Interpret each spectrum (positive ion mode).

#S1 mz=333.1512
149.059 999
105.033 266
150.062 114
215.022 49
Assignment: Tentatively Diethylene glycol dibenzoate, O=C(OCCOCCOC(=O)c1ccccc1)c1ccccc1 (C18H18O5, [M+NH4]+). The selected precursor is its M+1 isotope peak. RT = 359 s

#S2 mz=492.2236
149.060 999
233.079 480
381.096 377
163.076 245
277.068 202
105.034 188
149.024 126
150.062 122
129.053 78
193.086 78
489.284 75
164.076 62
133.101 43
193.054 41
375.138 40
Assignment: C25H34NO9+; most likely C25H30O9 as [M+NH4]+. No structure assigned. Likely class: Benzene and substituted derivatives. Another ion of the same compound would help confirm this. RT = 341 s.
Assigned peaks: 277.068 C14H13O6+; 233.079 C13H13O4+; 193.086 C11H13O3+; 163.076 C10H11O2+; 149.060 C9H9O2+; 149.024 C8H5O3+; 133.101 C10H13+; 105.034 C7H5O+

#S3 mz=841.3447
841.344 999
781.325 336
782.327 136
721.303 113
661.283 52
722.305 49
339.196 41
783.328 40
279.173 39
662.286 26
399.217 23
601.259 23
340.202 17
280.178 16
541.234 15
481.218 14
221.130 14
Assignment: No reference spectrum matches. Formula: undetermined. Precursor loses C2H4O2 to 781.325, C6H12O6 to 661.283. RT = 339 s

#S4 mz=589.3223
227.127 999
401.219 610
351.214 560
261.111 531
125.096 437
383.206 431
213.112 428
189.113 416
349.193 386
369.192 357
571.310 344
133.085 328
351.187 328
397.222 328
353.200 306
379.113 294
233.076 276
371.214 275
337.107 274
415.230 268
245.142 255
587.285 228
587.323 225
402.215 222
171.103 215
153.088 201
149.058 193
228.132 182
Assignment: Best ion formula, uncertain: C29H49O12+. RT = 339 s.
Assigned peaks: 571.310 C29H47O11+ loss of H2O; 415.230 C21H35O8+ loss of C8H14O4; 401.219 C20H33O8+ loss of C9H16O4; 397.222 C21H33O7+ loss of C8H16O5; 383.206 C20H31O7+; 369.192 C19H29O7+; 353.200 C19H29O6+; 351.214 C20H31O5+; 261.111 C15H17O4+; 227.127 C12H19O4+; 213.112 C11H17O4+; 189.113 C9H17O4+; 171.103 C9H15O3+; 133.085 C6H13O3+; 125.096 C8H13O+

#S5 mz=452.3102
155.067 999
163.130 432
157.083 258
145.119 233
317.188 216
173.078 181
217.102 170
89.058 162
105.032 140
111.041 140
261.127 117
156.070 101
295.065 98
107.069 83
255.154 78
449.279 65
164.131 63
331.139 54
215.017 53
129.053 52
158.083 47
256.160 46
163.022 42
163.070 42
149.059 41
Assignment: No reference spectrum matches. Formula: undetermined. Fragments with one fitting formula: 107.069 C4H11O3+, 89.058 C4H9O2+. Commonly read as 89.058 (polyethylene glycol unit), though other structures fit. RT = 399 s

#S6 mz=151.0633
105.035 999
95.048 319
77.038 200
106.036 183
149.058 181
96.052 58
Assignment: Best ion formula, uncertain: C6H7N4O+. A better scan would help confirm this. Some main peaks are unassigned, so the spectrum may be mixed. RT = 368 s

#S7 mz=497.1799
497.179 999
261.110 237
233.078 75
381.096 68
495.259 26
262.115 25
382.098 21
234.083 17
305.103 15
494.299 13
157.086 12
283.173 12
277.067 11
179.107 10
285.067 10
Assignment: C25H30NaO9+; most likely C25H30O9 as [M+Na]+. No structure assigned. Likely class: Benzene and substituted derivatives. A better scan would help confirm this. RT = 336 s.
Assigned peaks: 497.179 C25H30NaO9+ (precursor); 381.096 C19H18NaO7+ loss of C6H12O2; 277.067 C12H14NaO6+; 233.078 C11H14NaO4+; 179.107 C11H15O2+

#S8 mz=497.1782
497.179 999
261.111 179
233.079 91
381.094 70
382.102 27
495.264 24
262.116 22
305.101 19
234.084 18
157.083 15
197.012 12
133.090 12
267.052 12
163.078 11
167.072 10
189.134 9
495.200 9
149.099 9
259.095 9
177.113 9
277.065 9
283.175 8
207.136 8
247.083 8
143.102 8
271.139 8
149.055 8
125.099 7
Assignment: C25H30NaO9+; most likely C25H30O9 as [M+Na]+. No structure assigned. RT = 337 s.
Assigned peaks: 497.179 C25H30NaO9+ (precursor); 381.094 C19H18NaO7+ loss of C6H12O2; 277.065 C12H14NaO6+; 271.139 C10H23O8+; 267.052 C12H11O7+; 247.083 C10H15O7+; 177.113 C8H17O4+; 167.072 C9H11O3+; 157.083 C6H14NaO3+

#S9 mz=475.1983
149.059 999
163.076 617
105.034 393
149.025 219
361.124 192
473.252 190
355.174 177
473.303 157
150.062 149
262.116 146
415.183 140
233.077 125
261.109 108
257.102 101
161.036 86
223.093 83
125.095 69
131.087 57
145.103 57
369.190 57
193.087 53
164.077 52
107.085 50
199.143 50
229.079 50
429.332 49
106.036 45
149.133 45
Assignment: C25H31O9+; most likely C25H30O9 as [M+H]+. No structure assigned. Likely class: Benzene and substituted derivatives. Another ion of the same compound would help confirm this. RT = 342 s.
Assigned peaks: 355.174 C18H27O7+ loss of C7H4O2; 257.102 C12H17O6+; 193.087 C11H13O3+; 163.076 C10H11O2+; 149.133 C11H17+; 149.059 C9H9O2+; 149.025 C8H5O3+; 145.103 C11H13+; 131.087 C10H11+; 125.095 C8H13O+; 107.085 C8H11+; 105.034 C7H5O+

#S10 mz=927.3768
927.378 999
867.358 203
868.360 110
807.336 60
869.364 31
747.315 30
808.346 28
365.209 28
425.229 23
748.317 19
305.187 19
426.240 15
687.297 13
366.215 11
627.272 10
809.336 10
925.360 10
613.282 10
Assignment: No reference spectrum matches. Formula: undetermined. Precursor loses C2H4O2 to 867.358, C6H12O6 to 747.315. RT = 349 s

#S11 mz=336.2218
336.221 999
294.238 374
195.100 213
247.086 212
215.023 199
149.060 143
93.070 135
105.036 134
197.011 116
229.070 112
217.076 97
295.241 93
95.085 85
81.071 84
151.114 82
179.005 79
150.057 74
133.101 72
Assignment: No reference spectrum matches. Formula: undetermined. Fragments with one fitting formula: 151.114 C10H15O+, 81.071 C6H9+. RT = 350 s

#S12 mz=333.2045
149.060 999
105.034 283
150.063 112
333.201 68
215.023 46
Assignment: Best ion formula, uncertain: C20H29O4+. A better scan would help confirm this. RT = 339 s.
Assigned peaks: 149.060 C9H9O2+ loss of C11H20O2; 105.034 C7H5O+

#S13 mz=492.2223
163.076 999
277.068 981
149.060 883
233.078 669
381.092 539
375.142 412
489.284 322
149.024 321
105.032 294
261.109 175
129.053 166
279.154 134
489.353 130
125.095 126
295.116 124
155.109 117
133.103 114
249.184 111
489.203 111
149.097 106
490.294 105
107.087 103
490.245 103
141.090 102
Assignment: C25H34NO9+; most likely C25H30O9 as [M+NH4]+. No structure assigned. Another ion of the same compound would help confirm this. RT = 346 s.
Assigned peaks: 375.142 C20H23O7+ loss of C5H11NO2; 295.116 C15H19O6+ loss of C10H15NO3; 277.068 C14H13O6+; 249.184 C16H25O2+; 163.076 C10H11O2+; 155.109 C9H15O2+; 149.097 C10H13O+; 149.060 C9H9O2+; 149.024 C8H5O3+; 141.090 C8H13O2+; 133.103 C10H13+; 129.053 C6H9O3+; 125.095 C8H13O+; 107.087 C8H11+; 105.032 C7H5O+

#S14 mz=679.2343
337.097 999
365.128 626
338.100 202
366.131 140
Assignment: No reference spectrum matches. Ranked ion formulas (unconfirmed): C34H40NaO13+, score 0.09. RT = 395 s

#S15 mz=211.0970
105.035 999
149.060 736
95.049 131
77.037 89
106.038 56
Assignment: Likely 2-(2-Hydroxyethoxy)ethyl benzoate, O=C(OCCOCCO)c1ccccc1 (C11H14O4, [M+H]+). Likely class: Benzene and substituted derivatives. RT = 341 s.
Assigned peaks: 149.060 C9H9O2+ (*CCOC(=O)c1ccccc1); 105.035 C7H5O+ benzoyl; 95.049 C6H7O+ loss of C5H8O3; 77.037 C6H5+ phenyl
Ranked candidates for C11H14O4 [M+H]+: 2-(2-Hydroxyethoxy)ethyl benzoate, O=C(OCCOCCO)c1ccccc1: 0.75; something else: 0.25

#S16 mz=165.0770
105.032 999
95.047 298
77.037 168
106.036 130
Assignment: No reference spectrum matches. Ranked ion formulas (unconfirmed): C7H9N4O+, score 0.80. RT = 405 s

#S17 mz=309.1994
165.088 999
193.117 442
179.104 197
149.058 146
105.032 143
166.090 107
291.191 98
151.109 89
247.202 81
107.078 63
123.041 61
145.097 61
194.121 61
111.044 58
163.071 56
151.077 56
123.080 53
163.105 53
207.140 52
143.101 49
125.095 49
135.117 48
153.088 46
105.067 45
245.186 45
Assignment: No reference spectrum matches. Ranked ion formulas (unconfirmed): C13H29N2O6+, score 0.38. RT = 388 s

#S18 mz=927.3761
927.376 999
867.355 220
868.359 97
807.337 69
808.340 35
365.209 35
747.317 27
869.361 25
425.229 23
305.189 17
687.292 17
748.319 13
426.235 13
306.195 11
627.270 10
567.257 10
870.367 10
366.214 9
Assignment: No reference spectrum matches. Formula: undetermined. Precursor loses C2H4O2 to 867.355, C6H12O6 to 747.317. RT = 352 s

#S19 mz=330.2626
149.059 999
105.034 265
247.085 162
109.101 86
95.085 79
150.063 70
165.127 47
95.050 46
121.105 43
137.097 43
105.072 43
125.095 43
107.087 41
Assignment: C18H36NO4+; most likely C18H32O4 as [M+NH4]+. No structure assigned. RT = 352 s.
Assigned peaks: 165.127 C11H17O+ loss of C7H19NO3; 149.059 C9H9O2+ loss of C9H27NO2; 137.097 C9H13O+ loss of C9H23NO3; 125.095 C8H13O+; 109.101 C8H13+; 107.087 C8H11+; 105.072 C8H9+; 105.034 C7H5O+; 95.085 C7H11+; 95.050 C6H7O+

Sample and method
Organism: Homo sapiens
Acquired on: maXis
Study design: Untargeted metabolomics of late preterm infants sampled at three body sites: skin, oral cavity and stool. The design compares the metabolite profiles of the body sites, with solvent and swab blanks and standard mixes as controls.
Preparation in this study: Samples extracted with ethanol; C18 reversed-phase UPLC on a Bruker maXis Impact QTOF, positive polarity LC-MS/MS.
Sample: material: skin swab; method: C18 RP-UPLC maXis Impact positive mode; clinical group: healthy late preterm infant
Tags: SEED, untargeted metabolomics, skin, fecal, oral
